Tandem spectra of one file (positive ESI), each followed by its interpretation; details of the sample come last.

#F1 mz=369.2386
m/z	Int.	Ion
303.339	3
216.826	16
74.097	100	C4H12N+
57.071	10	C4H9+
Result: Tentative composition C19H33N2O5+. This scan alone may not settle the call. Confidence 0.75. Observed at 3.3 min.
Ranked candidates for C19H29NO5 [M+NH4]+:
- dipivefrin, CNCC(O)c1ccc(OC(=O)C(C)(C)C)c(OC(=O)C(C)(C)C)c1 (0.25)
- none of these (0.75)

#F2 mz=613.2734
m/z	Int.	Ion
336.141	6
319.135	8
318.131	100	C15H21NNaO5+
305.134	4
274.141	23	C14H21NNaO3+
208.058	17	C8H11NNaO4+
Result: Tentative composition C30H42N2NaO10+. Likely class: Carboxylic acids and derivatives. Confidence 0.83. Observed at 3.3 min.

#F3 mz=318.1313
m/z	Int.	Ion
318.131	100	C15H21NNaO5+ (precursor)
275.145	7
274.142	73	C14H21NNaO3+ (CO2 lost)
256.131	3
208.058	63	C8H11NNaO4+
168.066	3	C8H10NO3+
164.068	8	C7H11NNaO2+
148.037	5	C6H7NNaO2+
111.969	5
93.070	5	C7H9+
Result: Tentatively CC12OC(=O)C1(C(O)C1C=CCCC1)NC(=O)C2CCO (C15H21NO5, [M+Na]+). Confidence 0.66. Observed at 3.3 min.
Ranked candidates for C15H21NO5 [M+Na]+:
- CC12OC(=O)C1(C(O)C1C=CCCC1)NC(=O)C2CCO (0.66)
- CC12OCCC1C(=O)NC2(C(=O)O)C(O)C1C=CCCC1 (0.05)
- none of these (0.29)

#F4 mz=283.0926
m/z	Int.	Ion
265.122	3
237.087	6	C11H13N2O4+ (CH2O2 lost)
209.096	8
182.045	9	C8H8NO4+
164.034	71	C8H6NO3+
154.050	10	C7H8NO3+
137.043	3
136.039	100	C7H6NO2+
120.066	8	C4H10NO3+
102.055	11	C4H8NO2+
74.061	4
56.050	3
Result: [M+H]+ of C12H14N2O6; a weak lead is N-(3-formamido-2-hydroxybenzoyl)-l-threonine, CC(O)C(NC(=O)c1cccc(NC=O)c1O)C(=O)O or something close to it. Confidence 0.51. Observed at 3.2 min.
Ranked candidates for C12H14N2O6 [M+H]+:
- N-(3-formamido-2-hydroxybenzoyl)-l-threonine, CC(O)C(NC(=O)c1cccc(NC=O)c1O)C(=O)O (0.37)
- COC(=O)C(CO)NC(=O)c1cccc(NC=O)c1O (0.05)
- CC(OC(=O)c1cccc(NC=O)c1O)C(N)C(=O)O (in silico) (0.04)
- none of these (0.54)

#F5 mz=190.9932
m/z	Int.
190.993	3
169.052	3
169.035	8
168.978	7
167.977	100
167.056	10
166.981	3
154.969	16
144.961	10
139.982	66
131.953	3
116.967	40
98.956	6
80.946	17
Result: Reads as inorganic or metal-containing ion. Confidence 0.80. Observed at 3.2 min.

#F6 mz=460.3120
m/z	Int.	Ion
382.137	7
323.814	6
303.340	12
177.113	18	C8H17O4+
133.086	59	C6H13O3+
94.004	8
89.060	100	C4H9O2+
74.097	11
Result: Tentative composition C20H46NO10+. Confidence 0.57. Observed at 3.1 min.
Ranked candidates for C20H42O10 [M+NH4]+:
- CC(C)(C)OOCCOCCOCCOCCOCCOCCOCCOCCO (in silico) (0.10)
- PEG-10EO, CCOCCOCCOCCOCCOCCOCCOCCOCCOCCO (0.04)
- none of these (0.86)

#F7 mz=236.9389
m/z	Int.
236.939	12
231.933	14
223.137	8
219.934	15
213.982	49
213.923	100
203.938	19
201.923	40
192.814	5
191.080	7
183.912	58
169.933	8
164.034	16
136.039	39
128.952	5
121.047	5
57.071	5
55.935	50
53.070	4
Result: Reads as inorganic or metal-containing ion. Confidence 0.80. Observed at 3.2 min.

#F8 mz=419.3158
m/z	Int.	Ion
394.225	5
261.808	4
196.128	4
156.880	4
149.023	89	C8H5O3+
85.102	51	C6H13+
74.947	4
74.097	7
71.086	100	C5H11+
58.074	4
57.071	51	C4H9+
Result: C26H43O4+; most likely C26H42O4 as [M+H]+. No structure assigned. Confidence 0.97. Observed at 3.3 min.
Ranked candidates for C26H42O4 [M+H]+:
- Diisononyl phthalate, CC(C)CCCCCCOC(=O)c1ccccc1C(=O)OCCCCCCC(C)C (0.30)
- Bis(3,5,5-trimethylhexyl) phthalate, CC(CCOC(=O)c1ccccc1C(=O)OCCC(C)CC(C)(C)C)CC(C)(C)C (0.05)
- bis(2,4-dimethylheptyl) benzene-1,2-dicarboxylate, CCCC(C)CC(C)COC(=O)c1ccccc1C(=O)OCC(C)CC(C)CCC (0.03)
- none of these (0.62)

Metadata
Mass spectrometer: Q Exactive HF
Preparation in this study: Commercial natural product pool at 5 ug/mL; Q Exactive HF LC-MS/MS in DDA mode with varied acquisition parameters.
Method: DDA, isolation window setting 2
Dose: 5 ug/mL
Material: commercial natural products pool
Title: LC-MS/MS DDA Method Optimization Natural Products
Repository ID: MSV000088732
